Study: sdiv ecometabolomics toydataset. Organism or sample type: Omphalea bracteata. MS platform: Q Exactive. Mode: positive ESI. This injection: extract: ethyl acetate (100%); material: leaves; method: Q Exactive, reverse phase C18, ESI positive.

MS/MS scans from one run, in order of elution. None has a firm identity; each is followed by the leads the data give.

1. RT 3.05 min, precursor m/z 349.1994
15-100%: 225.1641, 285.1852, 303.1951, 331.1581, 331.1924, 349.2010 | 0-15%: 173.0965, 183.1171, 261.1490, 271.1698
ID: Ion C18H30NaO5+, likely [M+Na]+ of C18H30O5; structure open. This ion alone may not settle the call. Confidence 0.86.
Peak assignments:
173.0965 C12H13O+
183.1171 C14H15+
225.1641 C17H21+
261.1490 C16H21O3+
271.1698 C18H23O2+
285.1852 C17H26NaO2+
303.1951 C17H28NaO3+
349.2010 C18H30NaO5+ (precursor)

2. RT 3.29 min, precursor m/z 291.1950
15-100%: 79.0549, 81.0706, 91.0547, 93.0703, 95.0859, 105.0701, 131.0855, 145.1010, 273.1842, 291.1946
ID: Precursor loses H2O to 273.1842. Fragments with one fitting formula: 145.1010 C11H13+, 131.0855 C10H11+, 105.0701 C8H9+, 95.0859 C7H11+, 93.0703 C7H9+, 91.0547 C7H7+, 81.0706 C6H9+, 79.0549 C6H7+. Often a marker: 91.0547 (benzyl or tropylium); isomers are possible.

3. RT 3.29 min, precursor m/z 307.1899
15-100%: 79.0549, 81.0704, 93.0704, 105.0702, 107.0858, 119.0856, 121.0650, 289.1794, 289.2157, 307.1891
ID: Ion formula C18H27O4+; adduct and structure open. This scan alone may not settle the call. Confidence 0.97.
Peak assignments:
79.0549 C6H7+
81.0704 C6H9+
93.0704 C7H9+
105.0702 C8H9+
107.0858 C8H11+
119.0856 C9H11+
121.0650 C8H9O+
307.1891 C18H27O4+ (precursor)

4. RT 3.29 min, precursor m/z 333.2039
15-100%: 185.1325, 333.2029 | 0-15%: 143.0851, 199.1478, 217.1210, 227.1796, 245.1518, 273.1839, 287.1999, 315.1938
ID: Precursor loses H2O to 315.1938, CH2O2 to 287.1999, C2H4O2 to 273.1839. Candidate ion formulas, none certain: C18H30NaO4+, score 0.42.

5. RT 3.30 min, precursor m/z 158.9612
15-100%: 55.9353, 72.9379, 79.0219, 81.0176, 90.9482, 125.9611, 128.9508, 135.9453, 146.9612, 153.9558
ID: Reads as inorganic or metal-containing ion. Confidence 0.80.

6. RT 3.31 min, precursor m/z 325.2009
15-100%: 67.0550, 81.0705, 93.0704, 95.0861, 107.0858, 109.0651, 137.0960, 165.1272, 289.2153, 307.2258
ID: Ion formula C18H29O5+; adduct and structure open. This scan alone may not settle the call. Confidence 0.97.
Peak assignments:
67.0550 C5H7+
81.0705 C6H9+
93.0704 C7H9+
95.0861 C7H11+
107.0858 C8H11+
109.0651 C7H9O+
137.0960 C9H13O+
165.1272 C11H17O+

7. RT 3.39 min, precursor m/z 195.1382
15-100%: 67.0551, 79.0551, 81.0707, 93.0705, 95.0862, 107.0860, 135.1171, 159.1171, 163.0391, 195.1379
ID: Ion formula C12H19O2+; adduct and structure open. Confidence 1.00.
Peak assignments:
67.0551 C5H7+
79.0551 C6H7+
81.0707 C6H9+
93.0705 C7H9+
95.0862 C7H11+
107.0860 C8H11+
135.1171 C10H15+
159.1171 C12H15+
195.1379 C12H19O2+ (precursor)

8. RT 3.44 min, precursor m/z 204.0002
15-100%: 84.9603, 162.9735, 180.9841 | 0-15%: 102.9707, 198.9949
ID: Reads as inorganic or metal-containing ion. Confidence 0.80.

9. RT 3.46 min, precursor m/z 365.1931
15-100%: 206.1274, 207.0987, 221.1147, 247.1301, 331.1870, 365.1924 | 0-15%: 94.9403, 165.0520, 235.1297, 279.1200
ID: Candidate ion formulas, none certain: C15H29N2O8+, score 0.09.

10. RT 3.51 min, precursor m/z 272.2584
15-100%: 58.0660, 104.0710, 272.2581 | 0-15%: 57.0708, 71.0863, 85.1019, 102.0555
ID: Likely 2-(Dodecyldimethylammonio)acetate, CCCCCCCCCCCC[N+](C)(C)CC(=O)[O-] or a close isomer (C16H33NO2, [M+H]+). Confidence 0.82.
Peak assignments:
57.0708 C4H9+
58.0660 C3H8N+
71.0863 C5H11+
85.1019 C6H13+
102.0555 C4H8NO2+
104.0710 C4H10NO2+
272.2581 C16H34NO2+ (precursor)
Chance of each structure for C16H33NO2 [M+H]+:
2-(Dodecyldimethylammonio)acetate, CCCCCCCCCCCC[N+](C)(C)CC(=O)[O-]: 0.82
something else: 0.18

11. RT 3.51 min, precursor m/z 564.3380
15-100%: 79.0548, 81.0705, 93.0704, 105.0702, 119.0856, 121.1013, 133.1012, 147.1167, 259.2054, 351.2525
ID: Ion C27H50NO11+, likely [M+NH4]+ of C27H46O11; structure open. Confidence 0.81.
Peak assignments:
79.0548 C6H7+
81.0705 C6H9+
93.0704 C7H9+
105.0702 C8H9+
119.0856 C9H11+
121.1013 C9H13+
133.1012 C10H13+
147.1167 C11H15+
259.2054 C18H27O+

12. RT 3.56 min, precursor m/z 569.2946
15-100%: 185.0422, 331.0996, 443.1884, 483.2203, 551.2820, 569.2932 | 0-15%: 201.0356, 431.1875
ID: Ion C27H46NaO11+, likely [M+Na]+ of C27H46O11; structure open. This ion alone may not settle the call. Confidence 0.75.
Peak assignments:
185.0422 C6H10NaO5+
331.0996 C12H20NaO9+
443.1884 C19H32NaO10+
483.2203 C22H36NaO10+
569.2932 C27H46NaO11+ (precursor)

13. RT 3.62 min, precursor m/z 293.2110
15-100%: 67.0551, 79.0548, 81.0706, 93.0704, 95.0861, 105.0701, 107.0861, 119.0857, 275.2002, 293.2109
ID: Ion formula C18H29O3+; adduct and structure open. Class: Fatty Acyls. Confidence 1.00.
Peak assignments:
67.0551 C5H7+
79.0548 C6H7+
81.0706 C6H9+
93.0704 C7H9+
95.0861 C7H11+
105.0701 C8H9+
107.0861 C8H11+
119.0857 C9H11+
293.2109 C18H29O3+ (precursor)

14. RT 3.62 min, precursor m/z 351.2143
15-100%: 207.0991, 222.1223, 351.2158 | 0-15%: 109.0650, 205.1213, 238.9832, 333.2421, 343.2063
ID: Ion C18H32NaO5+, likely [M+Na]+ of C18H32O5; structure open. This scan alone may not settle the call. Confidence 0.90.
Peak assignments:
109.0650 C7H9O+
205.1213 C11H18NaO2+
207.0991 C10H16NaO3+
351.2158 C18H32NaO5+ (precursor)

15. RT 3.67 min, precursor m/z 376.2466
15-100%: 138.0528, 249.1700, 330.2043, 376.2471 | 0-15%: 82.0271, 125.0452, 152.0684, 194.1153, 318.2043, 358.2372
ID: Precursor loses H2O to 358.2372. Candidate ion formulas, none certain: C20H35NNaO4+, score 0.10.

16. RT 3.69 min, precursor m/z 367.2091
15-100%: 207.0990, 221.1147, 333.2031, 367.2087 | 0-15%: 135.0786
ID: Tentative composition C18H32NaO6+. Confidence 0.60.
Peak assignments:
135.0786 C7H12NaO+
207.0990 C10H16NaO3+
221.1147 C11H18NaO3+
367.2087 C18H32NaO6+ (precursor)
Chance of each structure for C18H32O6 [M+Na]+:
CCCCCC(OO)C1CC(C=CCCCCCCC(=O)O)OO1 (in silico): 0.14
something else: 0.86

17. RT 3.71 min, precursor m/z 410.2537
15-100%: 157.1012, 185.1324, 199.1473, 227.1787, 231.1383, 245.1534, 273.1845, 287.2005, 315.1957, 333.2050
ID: Ion C22H36NO6+, likely [M+NH4]+ of C22H32O6; structure open. Confidence 0.74.
Peak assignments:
157.1012 C12H13+
185.1324 C14H17+
231.1383 C15H19O2+
245.1534 C16H21O2+
287.2005 C19H27O2+
315.1957 C20H27O3+

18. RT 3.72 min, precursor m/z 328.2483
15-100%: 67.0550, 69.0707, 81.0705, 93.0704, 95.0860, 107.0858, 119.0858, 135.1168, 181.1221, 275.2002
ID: Ion C18H34NO4+, likely [M+NH4]+ of C18H30O4; structure open. Confidence 0.89.
Peak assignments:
67.0550 C5H7+
69.0707 C5H9+
81.0705 C6H9+
93.0704 C7H9+
95.0860 C7H11+
107.0858 C8H11+
119.0858 C9H11+
135.1168 C10H15+
181.1221 C11H17O2+

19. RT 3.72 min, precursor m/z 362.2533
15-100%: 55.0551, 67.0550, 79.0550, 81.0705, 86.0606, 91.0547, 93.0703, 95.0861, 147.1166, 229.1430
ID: Tentative composition C18H36NO6+. This ion alone may not settle the call. Confidence 0.87.
Peak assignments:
55.0551 C4H7+
67.0550 C5H7+
79.0550 C6H7+
81.0705 C6H9+
86.0606 C4H8NO+
91.0547 C7H7+
93.0703 C7H9+
95.0861 C7H11+
147.1166 C11H15+

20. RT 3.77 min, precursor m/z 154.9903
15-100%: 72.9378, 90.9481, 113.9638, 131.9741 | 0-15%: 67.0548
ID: Reads as inorganic or metal-containing ion. Confidence 0.80.

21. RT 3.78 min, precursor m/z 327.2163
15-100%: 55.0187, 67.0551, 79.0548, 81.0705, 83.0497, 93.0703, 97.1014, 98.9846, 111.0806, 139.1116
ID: Tentative composition C18H31O5+. Confidence 0.84.
Peak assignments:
55.0187 C3H3O+
67.0551 C5H7+
79.0548 C6H7+
81.0705 C6H9+
83.0497 C5H7O+
93.0703 C7H9+
97.1014 C7H13+
111.0806 C7H11O+
139.1116 C9H15O+

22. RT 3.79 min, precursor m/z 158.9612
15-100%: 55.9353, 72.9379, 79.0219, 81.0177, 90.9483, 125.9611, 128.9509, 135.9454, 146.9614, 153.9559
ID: Reads as inorganic or metal-containing ion. Confidence 0.80.

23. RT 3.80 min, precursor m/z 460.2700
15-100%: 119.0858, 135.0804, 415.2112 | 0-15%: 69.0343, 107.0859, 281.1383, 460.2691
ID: Candidate ion formulas, none certain: C26H38NO6+, score 0.85. If C26H38NO6+: main product ions: 415.2112 C24H31O6+, 281.1383 C15H21O5+, 135.0804 C9H11O+, 119.0858 C9H11+, 107.0859 C8H11+, 69.0343 C4H5O+. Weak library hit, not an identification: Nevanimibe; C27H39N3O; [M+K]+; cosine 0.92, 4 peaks.

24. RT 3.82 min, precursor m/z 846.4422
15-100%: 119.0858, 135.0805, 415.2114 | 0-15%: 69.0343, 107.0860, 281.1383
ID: Fragments with one fitting formula: 119.0858 C9H11+, 107.0860 C8H11+, 69.0343 C4H5O+.

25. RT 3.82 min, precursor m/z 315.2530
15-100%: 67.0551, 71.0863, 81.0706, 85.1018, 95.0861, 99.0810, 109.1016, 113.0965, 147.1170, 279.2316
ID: Ion C18H35O4+, likely [M+H]+ of C18H34O4; structure open. Class: Fatty Acyls. Confidence 0.93.
Peak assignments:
67.0551 C5H7+
71.0863 C5H11+
81.0706 C6H9+
85.1018 C6H13+
95.0861 C7H11+
99.0810 C6H11O+
109.1016 C8H13+
113.0965 C7H13O+
147.1170 C11H15+
279.2316 C18H31O2+

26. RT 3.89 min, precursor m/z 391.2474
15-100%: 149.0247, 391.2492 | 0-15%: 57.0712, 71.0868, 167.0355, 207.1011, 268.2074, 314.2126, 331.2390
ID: Tentative composition C21H36NaO5+. This scan alone may not settle the call. Confidence 0.68.
Peak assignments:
71.0868 C5H11+
149.0247 C8H5O3+
167.0355 C8H7O4+
207.1011 C10H16NaO3+
391.2492 C21H36NaO5+ (precursor)

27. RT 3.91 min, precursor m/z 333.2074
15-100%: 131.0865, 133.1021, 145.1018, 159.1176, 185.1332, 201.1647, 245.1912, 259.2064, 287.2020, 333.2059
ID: Ion C20H29O4+, likely [M+H]+ of C20H28O4; structure open. Confidence 0.85.
Peak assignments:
131.0865 C10H11+
133.1021 C10H13+
145.1018 C11H13+
159.1176 C12H15+
185.1332 C14H17+
201.1647 C15H21+
245.1912 C17H25O+
259.2064 C18H27O+
287.2020 C19H27O2+
333.2059 C20H29O4+ (precursor)

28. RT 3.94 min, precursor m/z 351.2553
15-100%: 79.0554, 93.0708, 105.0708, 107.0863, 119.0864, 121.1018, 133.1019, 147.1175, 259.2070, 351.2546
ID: Ion C21H35O4+, likely [M+H]+ of C21H34O4; structure open. Confidence 0.91.
Peak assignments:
79.0554 C6H7+
93.0708 C7H9+
105.0708 C8H9+
107.0863 C8H11+
119.0864 C9H11+
121.1018 C9H13+
133.1019 C10H13+
147.1175 C11H15+
259.2070 C18H27O+
351.2546 C21H35O4+ (precursor)

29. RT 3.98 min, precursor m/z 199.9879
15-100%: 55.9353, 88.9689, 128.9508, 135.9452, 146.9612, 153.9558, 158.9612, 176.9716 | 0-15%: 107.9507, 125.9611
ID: Reads as inorganic or metal-containing ion. Confidence 0.80.

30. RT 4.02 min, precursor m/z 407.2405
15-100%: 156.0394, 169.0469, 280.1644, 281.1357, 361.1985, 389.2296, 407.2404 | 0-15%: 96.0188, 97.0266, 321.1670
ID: Precursor loses C2H6O to 361.1985.
